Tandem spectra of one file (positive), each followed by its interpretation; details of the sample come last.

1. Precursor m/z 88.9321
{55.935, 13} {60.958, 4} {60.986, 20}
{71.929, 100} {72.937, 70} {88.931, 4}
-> Reads as inorganic or metal-containing ion. Confidence 0.80.

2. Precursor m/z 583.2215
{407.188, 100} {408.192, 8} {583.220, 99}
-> Mass differences fit C6H8O6 to 407.188. Tentative formulas, best first: C28H39O11S+ 0.33. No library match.

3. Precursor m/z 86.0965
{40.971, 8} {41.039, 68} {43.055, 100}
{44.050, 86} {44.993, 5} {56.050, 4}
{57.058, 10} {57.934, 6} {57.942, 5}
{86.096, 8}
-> Likely formula C5H11N ([M+H]+, ion C5H12N+). Confidence 0.88.
Assigned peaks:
  41.039: C3H5+ loss of C2H7N
  43.055: C3H7+ loss of C2H5N
  44.050: C2H6N+ loss of C3H6
  56.050: C3H6N+ loss of C2H6
  86.096: precursor
Candidates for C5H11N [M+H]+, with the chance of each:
  1-propylaziridine, CCCN1CC1, p=0.05
  3-methylbutan-1-imine, CC(C)CC=N, p=0.05
  pentan-2-imine, CCCC(C)=N, p=0.04
  something else, p=0.86

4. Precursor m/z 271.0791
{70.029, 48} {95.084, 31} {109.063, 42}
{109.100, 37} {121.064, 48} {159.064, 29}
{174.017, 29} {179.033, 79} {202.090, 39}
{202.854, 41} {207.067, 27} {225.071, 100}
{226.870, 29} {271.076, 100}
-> Formula: undetermined. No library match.

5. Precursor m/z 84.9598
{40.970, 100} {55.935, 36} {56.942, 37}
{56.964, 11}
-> Reads as inorganic or metal-containing ion. Confidence 0.80.

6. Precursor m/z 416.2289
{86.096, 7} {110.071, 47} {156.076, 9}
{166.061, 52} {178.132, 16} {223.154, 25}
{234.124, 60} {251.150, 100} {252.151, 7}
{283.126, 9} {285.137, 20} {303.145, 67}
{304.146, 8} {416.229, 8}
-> [M+H]+ of C21H29N5O4; a weak lead is CC(C)CC(N)C(=O)NC(Cc1cnc[nH]1)C(=O)NC(Cc1ccccc1)C(=O)O or something close to it. Likely class: Polypeptides. Confidence 0.52.
Assigned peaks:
  86.096: C5H12N+
  110.071: C5H8N3+
  166.061: C7H8N3O2+
  223.154: C11H19N4O+
  234.124: C12H16N3O2+
  251.150: C12H19N4O2+
  285.137: C17H19NO3+•
  303.145: C15H19N4O3+
  416.229: precursor
Candidates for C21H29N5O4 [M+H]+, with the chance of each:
  CC(C)CC(N)C(=O)NC(Cc1cnc[nH]1)C(=O)NC(Cc1ccccc1)C(=O)O, p=0.52
  CCC(C)C(N)C(=O)NC(Cc1cnc[nH]1)C(=O)NC(Cc1ccccc1)C(=O)O, p=0.06
  something else, p=0.42

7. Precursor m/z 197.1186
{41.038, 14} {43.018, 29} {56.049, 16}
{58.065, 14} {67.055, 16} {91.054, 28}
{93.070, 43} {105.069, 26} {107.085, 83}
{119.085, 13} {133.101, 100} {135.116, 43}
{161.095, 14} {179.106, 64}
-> [M+H]+ of C11H16O3, probably Loliolide, CC1(C)CC(O)CC2(C)OC(=O)C=C12. Likely class: Benzofurans. Confidence 0.80.
Assigned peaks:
  41.038: C3H5+
  43.018: C2H3O+
  67.055: C5H7+
  91.054: C7H7+
  93.070: C7H9+
  105.069: C8H9+ loss of C3H8O3
  107.085: C8H11+ loss of C3H6O3
  119.085: C9H11+ loss of C2H6O3
  133.101: C10H13+ loss of CH2O2 + H2O
  135.116: C10H15+ loss of CH2O3
  179.106: C11H15O2+ loss of H2O
Candidates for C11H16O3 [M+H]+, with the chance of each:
  Loliolide, CC1(C)CC(O)CC2(C)OC(=O)C=C12, p=0.80
  something else, p=0.20

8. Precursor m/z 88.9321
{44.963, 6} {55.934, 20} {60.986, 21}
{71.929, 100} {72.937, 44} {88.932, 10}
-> Reads as inorganic or metal-containing ion. Confidence 0.80.

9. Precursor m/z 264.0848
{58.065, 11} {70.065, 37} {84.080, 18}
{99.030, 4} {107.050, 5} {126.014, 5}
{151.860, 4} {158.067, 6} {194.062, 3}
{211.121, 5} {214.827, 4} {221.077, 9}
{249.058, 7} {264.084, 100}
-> Best ion formula, uncertain: C11H15NNaO5+. Confidence 0.54.
Assigned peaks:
  58.065: C3H8N+
  70.065: C4H8N+
  84.080: C5H10N+
  264.084: precursor
Candidates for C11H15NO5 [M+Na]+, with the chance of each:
  CCOC(=O)c1c(C)oc(N)c1C(=O)OCC, p=0.15
  something else, p=0.85

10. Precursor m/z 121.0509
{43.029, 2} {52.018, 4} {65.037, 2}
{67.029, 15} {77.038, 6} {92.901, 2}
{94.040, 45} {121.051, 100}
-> [M+H]+ of C5H4N4; best candidate, uncertain: Purine, c1ncc2nc[nH]c2n1. The call may need more than this one scan. Confidence 0.59.
Assigned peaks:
  52.018: C3H2N+ loss of C2H3N3
  67.029: C3H3N2+ loss of C2H2N2
  94.040: C4H4N3+ loss of HCN
  121.051: precursor
Candidates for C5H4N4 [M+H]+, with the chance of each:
  Purine, c1ncc2nc[nH]c2n1, p=0.59
  something else, p=0.41

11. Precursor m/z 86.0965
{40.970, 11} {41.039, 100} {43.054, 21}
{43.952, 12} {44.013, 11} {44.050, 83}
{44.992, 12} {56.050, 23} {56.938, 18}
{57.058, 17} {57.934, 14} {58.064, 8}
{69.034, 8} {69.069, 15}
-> Likely formula C5H11N ([M+H]+, ion C5H12N+). Confidence 0.84.
Assigned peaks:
  41.039: C3H5+ loss of C2H7N
  43.054: C3H7+ loss of C2H5N
  44.050: C2H6N+ loss of C3H6
  56.050: C3H6N+ loss of C2H6
  69.069: C5H9+ loss of NH3
Candidates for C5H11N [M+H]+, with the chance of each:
  1-propylaziridine, CCCN1CC1, p=0.05
  3-methylbutan-1-imine, CC(C)CC=N, p=0.05
  pentan-2-imine, CCCC(C)=N, p=0.04
  something else, p=0.86

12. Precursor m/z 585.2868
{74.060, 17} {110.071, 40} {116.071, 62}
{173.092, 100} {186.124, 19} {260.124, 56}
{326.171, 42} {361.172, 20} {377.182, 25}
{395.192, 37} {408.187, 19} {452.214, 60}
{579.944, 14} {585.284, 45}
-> Best ion formula, uncertain: C25H41N6O10+. Confidence 0.58.
Assigned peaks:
  74.060: C3H8NO+
  110.071: C5H8N3+
  116.071: C5H10NO2+
  173.092: C7H13N2O3+
  186.124: C8H16N3O2+
  260.124: C10H18N3O5+
  326.171: C15H24N3O5+
  377.182: C18H25N4O5+
  452.214: C20H30N5O7+
  585.284: precursor

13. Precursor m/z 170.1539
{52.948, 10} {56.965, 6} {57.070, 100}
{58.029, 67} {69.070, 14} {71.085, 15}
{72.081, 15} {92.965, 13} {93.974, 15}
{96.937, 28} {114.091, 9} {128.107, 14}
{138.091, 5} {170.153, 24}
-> Best ion formula, uncertain: C10H20NO+. Confidence 0.62.
Assigned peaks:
  57.070: C4H9+
  58.029: C2H4NO+
  69.070: C5H9+
  71.085: C5H11+ loss of C5H9NO
  72.081: C4H10N+ loss of C6H10O
  114.091: C6H12NO+ loss of C4H8
  128.107: C7H14NO+ loss of C3H6
  170.153: precursor

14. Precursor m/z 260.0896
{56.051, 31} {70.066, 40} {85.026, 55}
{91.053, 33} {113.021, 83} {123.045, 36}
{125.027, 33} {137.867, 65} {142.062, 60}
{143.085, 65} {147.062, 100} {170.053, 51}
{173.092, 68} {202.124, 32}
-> Best ion formula, uncertain: C12H15NNaO4+.

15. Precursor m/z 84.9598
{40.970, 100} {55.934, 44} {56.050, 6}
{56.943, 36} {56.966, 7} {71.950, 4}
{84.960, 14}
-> Reads as inorganic or metal-containing ion. Confidence 0.80.

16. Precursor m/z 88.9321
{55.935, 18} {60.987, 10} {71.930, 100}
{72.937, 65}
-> Reads as inorganic or metal-containing ion. Confidence 0.80.

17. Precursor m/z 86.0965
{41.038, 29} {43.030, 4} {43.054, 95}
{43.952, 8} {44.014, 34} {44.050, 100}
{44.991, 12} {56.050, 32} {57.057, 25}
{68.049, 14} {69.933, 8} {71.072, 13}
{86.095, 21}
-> Best ion formula, uncertain: C5H12N+. Confidence 0.68.
Assigned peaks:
  41.038: C3H5+ loss of C2H7N
  43.054: C3H7+ loss of C2H5N
  44.050: C2H6N+ loss of C3H6
  56.050: C3H6N+ loss of C2H6

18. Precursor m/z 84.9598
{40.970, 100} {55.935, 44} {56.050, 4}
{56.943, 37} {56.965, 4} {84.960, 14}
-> Reads as inorganic or metal-containing ion. Confidence 0.80.

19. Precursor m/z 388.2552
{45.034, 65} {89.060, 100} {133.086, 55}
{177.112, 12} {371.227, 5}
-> [M+NH4]+ of C16H34O9, probably Octaethylene glycol, OCCOCCOCCOCCOCCOCCOCCOCCO. Likely class: Organooxygen compounds. Confidence 0.87.
Assigned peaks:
  45.034: C2H5O+
  89.060: C4H9O2+ (*CCOCCO)
  133.086: C6H13O3+ (*CCOCCOCCO)
  177.112: C8H17O4+ (*CCOCCOCCOCCO)
  371.227: C16H35O9+ loss of NH3
Candidates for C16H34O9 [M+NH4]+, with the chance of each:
  Octaethylene glycol, OCCOCCOCCOCCOCCOCCOCCOCCO, p=0.87
  something else, p=0.13

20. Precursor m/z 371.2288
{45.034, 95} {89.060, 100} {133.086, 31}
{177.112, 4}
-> [M+H]+ of C16H34O9, probably Octaethylene glycol, OCCOCCOCCOCCOCCOCCOCCOCCO. Likely class: Organooxygen compounds. Confidence 0.85.
Assigned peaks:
  45.034: C2H5O+
  89.060: C4H9O2+ (*CCOCCO)
  133.086: C6H13O3+ (*CCOCCOCCO)
  177.112: C8H17O4+ (*CCOCCOCCOCCO)
Candidates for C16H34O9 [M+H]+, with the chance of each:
  Octaethylene glycol, OCCOCCOCCOCCOCCOCCOCCOCCO, p=0.85
  something else, p=0.15

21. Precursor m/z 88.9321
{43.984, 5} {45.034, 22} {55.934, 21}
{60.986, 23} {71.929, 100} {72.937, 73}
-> Reads as inorganic or metal-containing ion. Confidence 0.80.

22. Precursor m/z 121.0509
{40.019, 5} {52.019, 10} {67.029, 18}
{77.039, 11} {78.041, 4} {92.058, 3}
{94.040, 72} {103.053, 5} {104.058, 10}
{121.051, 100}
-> [M+H]+ of C5H4N4; best candidate, uncertain: Purine, c1ncc2nc[nH]c2n1. The call may need more than this one scan. Confidence 0.59.
Assigned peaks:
  40.019: C2H2N+ loss of C3H3N3
  52.019: C3H2N+ loss of C2H3N3
  67.029: C3H3N2+ loss of C2H2N2
  94.040: C4H4N3+ loss of HCN
  121.051: precursor
Candidates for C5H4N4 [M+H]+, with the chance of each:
  Purine, c1ncc2nc[nH]c2n1, p=0.59
  something else, p=0.41

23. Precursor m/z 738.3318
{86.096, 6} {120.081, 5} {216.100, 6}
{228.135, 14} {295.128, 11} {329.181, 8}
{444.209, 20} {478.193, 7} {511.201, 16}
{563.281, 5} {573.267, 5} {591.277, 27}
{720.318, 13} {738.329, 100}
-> Likely formula C32H47N7O13 ([M+H]+, ion C32H48N7O13+). Confidence 0.86.
Assigned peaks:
  86.096: C5H12N+
  120.081: C8H10N+
  228.135: C10H18N3O3+
  295.128: C14H19N2O5+
  720.318: C32H46N7O12+ loss of H2O
  738.329: precursor
Candidates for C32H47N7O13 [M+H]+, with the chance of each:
  CCC(C)C(N)C(=O)NC(CC(N)=O)C(=O)NC(C(=O)NC(CC(=O)O)C(=O)NC(Cc1ccccc1)C(=O)NC(CCC(=O)O)C(=O)O)C(C)O (in silico), p=0.08
  CC(C)CC(N)C(=O)NC(CC(N)=O)C(=O)NC(C(=O)NC(CC(=O)O)C(=O)NC(Cc1ccccc1)C(=O)NC(CCC(=O)O)C(=O)O)C(C)O (in silico), p=0.04
  something else, p=0.88

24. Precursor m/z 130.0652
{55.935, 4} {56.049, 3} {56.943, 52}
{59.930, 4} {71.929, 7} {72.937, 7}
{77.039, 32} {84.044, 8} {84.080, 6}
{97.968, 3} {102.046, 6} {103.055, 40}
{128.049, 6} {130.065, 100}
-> Composition C9H8N+; not identified further.

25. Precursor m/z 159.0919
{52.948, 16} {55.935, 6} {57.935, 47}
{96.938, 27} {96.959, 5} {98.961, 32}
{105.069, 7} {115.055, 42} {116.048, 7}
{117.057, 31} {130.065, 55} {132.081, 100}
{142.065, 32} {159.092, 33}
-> Likely formula C10H10N2 ([M+H]+, ion C10H11N2+). The call may need more than this one scan. Confidence 0.70.
Assigned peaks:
  105.069: C8H9+ loss of C2H2N2
  115.055: C9H7+ loss of CH4N2
  117.057: C8H7N+•
  130.065: C9H8N+ loss of CH3N
  132.081: C9H10N+ loss of HCN
  142.065: C10H8N+ loss of NH3
  159.092: precursor

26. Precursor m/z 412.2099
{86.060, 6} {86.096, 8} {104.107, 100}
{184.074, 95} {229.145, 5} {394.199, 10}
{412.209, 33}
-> A weak lead: LPC 9:1;O, C17H34NO8P, [M+H]+. Confidence 0.73.
Assigned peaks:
  86.060: C4H8NO+
  86.096: C5H12N+
  104.107: C5H14NO+
  184.074: C5H15NO4P+
  394.199: C17H33NO7P+ loss of H2O
  412.209: precursor

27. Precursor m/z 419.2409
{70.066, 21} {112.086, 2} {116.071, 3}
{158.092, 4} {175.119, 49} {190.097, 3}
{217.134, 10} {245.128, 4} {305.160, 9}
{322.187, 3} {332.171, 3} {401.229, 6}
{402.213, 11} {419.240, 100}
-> [M+H]+ of C20H30N6O4; probably prolylphenylalanylarginine, NC(N)=NCCCC(NC(=O)C(Cc1ccccc1)NC(=O)C1CCCN1)C(=O)O or a near isomer. Confidence 0.76.
Assigned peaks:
  70.066: C4H8N+
  112.086: C5H10N3+
  116.071: C5H10NO2+
  158.092: C6H12N3O2+
  175.119: C6H15N4O2+
  190.097: C10H12N3O+
  217.134: C13H17N2O+
  245.128: C14H17N2O2+
  305.160: C15H21N4O3+
  322.187: C15H24N5O3+ loss of C5H7NO
  332.171: C16H22N5O3+ loss of C4H9NO
  401.229: C20H29N6O3+ loss of H2O
  402.213: C20H28N5O4+ loss of NH3
  419.240: precursor
Candidates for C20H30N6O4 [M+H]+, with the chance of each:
  prolylphenylalanylarginine, NC(N)=NCCCC(NC(=O)C(Cc1ccccc1)NC(=O)C1CCCN1)C(=O)O, p=0.76
  something else, p=0.24

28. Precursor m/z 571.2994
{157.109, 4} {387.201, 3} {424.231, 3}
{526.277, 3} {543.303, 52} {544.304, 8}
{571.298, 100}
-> Best ion formula, uncertain: C27H39N8O6+. Likely class: Carboxylic acids and derivatives. Confidence 0.76.
Assigned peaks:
  157.109: C6H13N4O+
  387.201: C20H27N4O4+
  424.231: C18H30N7O5+
  526.277: C26H36N7O5+ loss of CH3NO
  543.303: C26H39N8O5+ loss of CO
  571.298: precursor
Candidates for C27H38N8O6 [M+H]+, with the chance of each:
  N=C(N)NCCCC1NC(=O)C2CCCN2C(=O)CNC(=O)C2CC(O)CN2C(=O)C(Cc2ccccc2)NC1=O (in silico), p=0.05
  N=C(N)NCCCC1NC(=O)C2CCCN2C(=O)C(Cc2ccc(O)cc2)NC(=O)CNC(=O)C2CCCN2C1=O (in silico), p=0.05
  something else, p=0.90

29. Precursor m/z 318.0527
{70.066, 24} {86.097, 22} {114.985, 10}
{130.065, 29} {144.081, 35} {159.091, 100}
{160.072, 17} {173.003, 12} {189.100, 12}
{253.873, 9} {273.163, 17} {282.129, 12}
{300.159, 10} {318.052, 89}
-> [M+Na]+ of C12H13N3O4S, probably Acetyl-sulfamethoxazole, CC(=O)Nc1ccc(S(=O)(=O)Nc2cc(C)on2)cc1. Likely class: Benzene and substituted derivatives. Another ion of the same compound would help confirm this. Confidence 0.88.
Assigned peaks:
  114.985: C4H3O2S+
  130.065: C9H8N+
  144.081: C10H10N+
  159.091: C10H11N2+
  160.072: C5H10N3O3+
  173.003: C8H6NaOS+
  318.052: precursor

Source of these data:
Organism: Homo sapiens
Acquired on: 6545 Q-TOF LC/MS
Study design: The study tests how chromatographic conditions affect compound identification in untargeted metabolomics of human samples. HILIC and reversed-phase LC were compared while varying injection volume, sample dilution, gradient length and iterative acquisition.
Dose: 40 uL injection
Data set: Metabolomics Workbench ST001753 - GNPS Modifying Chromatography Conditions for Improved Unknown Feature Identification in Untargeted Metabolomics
Tags: GNPS
Accession: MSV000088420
